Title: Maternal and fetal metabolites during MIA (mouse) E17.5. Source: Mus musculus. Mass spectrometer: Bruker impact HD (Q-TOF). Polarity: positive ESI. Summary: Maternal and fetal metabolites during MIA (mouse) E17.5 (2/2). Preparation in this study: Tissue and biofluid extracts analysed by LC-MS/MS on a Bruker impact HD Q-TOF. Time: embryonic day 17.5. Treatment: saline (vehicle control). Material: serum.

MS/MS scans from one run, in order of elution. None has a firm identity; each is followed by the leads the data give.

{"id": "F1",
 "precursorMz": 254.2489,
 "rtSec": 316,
 "data": [[254.248,100,"C16H32NO+ (precursor)"],[83.086,13,"C6H11+"],[237.224,13],[97.101,10,"C7H13+"],[219.211,9,"C16H27+"],[100.076,9,"C5H10NO+"],[111.081,7,"C7H11O+"],[109.103,7],[121.104,6],[238.227,5],[149.134,4],[114.090,4,"C6H12NO+"],[135.117,4,"C10H15+"],[184.170,4,"C11H22NO+"],[86.059,4,"C4H8NO+"],[212.234,3],[125.095,2,"C8H13O+"],[157.147,2],[113.101,2],[123.119,2],[125.133,2,"C9H17+"],[156.137,2,"C9H18NO+"],[185.111,2],[81.072,2],[113.065,2],[210.142,2],[199.200,2],[93.066,2]]}
ID: Likely formula C16H31NO ([M+H]+, ion C16H32NO+). This scan alone may not settle the call. Estimated probability 0.80.

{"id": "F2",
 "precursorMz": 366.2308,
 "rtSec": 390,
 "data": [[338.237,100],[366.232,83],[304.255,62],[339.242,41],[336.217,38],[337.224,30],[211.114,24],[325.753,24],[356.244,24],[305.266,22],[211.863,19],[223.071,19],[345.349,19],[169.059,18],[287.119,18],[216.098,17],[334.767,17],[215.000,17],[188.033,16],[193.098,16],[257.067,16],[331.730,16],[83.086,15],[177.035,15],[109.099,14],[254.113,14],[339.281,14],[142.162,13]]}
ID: Neutral losses: CO to 338.237. No formula scored well. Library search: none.

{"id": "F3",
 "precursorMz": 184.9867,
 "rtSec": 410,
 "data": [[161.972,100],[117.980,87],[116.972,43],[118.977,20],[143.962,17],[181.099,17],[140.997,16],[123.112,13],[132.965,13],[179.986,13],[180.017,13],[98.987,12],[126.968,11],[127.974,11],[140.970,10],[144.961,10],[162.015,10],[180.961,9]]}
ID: Likely inorganic or metal-containing ion. Estimated probability 0.80.

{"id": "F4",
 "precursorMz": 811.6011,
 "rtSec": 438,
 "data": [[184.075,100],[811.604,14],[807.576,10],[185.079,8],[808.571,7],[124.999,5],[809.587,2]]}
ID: A weak lead: PC 38:4, C46H84NO8P, [M+H]+. What was isolated is the M+1 isotope of that ion. Estimated probability 0.66.

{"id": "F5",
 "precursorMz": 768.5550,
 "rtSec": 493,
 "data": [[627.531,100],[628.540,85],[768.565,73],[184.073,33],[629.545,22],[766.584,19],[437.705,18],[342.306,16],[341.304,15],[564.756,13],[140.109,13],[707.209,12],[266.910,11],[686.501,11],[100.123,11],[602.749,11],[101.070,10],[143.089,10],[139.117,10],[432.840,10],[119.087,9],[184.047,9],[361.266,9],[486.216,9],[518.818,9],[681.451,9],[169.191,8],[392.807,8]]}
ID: Neutral losses: C2H8NO4P to 627.531. No formula scored well. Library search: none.

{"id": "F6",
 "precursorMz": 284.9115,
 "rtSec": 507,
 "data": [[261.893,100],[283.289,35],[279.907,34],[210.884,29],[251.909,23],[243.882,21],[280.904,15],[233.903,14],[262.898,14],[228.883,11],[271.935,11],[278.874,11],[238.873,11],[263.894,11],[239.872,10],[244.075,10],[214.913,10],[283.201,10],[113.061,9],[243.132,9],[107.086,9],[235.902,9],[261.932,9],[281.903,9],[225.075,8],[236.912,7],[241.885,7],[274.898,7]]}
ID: No formula scored well. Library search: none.

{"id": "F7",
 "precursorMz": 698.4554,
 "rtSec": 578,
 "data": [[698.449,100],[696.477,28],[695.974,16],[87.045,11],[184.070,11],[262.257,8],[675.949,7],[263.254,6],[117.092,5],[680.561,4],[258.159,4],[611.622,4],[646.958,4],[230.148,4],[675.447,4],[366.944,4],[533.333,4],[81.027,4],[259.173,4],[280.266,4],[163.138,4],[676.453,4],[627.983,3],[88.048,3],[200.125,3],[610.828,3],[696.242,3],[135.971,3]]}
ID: No formula scored well. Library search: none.

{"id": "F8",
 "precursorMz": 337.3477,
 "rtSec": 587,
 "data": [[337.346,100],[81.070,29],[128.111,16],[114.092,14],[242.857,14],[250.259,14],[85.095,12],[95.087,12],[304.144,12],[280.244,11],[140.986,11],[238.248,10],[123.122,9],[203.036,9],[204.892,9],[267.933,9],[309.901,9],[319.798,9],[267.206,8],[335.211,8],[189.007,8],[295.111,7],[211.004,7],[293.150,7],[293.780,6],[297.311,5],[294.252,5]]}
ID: No formula scored well. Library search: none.

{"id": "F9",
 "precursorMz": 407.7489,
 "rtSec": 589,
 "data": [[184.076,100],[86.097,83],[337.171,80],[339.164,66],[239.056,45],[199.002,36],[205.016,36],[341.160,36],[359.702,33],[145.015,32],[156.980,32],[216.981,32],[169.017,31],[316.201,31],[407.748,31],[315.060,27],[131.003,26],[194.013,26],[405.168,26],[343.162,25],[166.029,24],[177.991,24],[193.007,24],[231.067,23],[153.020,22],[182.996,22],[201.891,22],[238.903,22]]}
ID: No formula scored well. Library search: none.

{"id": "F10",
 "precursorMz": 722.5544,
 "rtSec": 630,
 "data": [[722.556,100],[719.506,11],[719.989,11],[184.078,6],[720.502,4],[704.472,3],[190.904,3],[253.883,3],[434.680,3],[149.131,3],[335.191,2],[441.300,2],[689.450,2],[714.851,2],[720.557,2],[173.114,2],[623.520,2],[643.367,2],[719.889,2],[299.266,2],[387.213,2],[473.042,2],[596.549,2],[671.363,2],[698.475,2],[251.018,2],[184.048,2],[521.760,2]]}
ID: Ion formula C40H77NNaO8+; adduct and structure open. Another ion of the same compound would help confirm this.
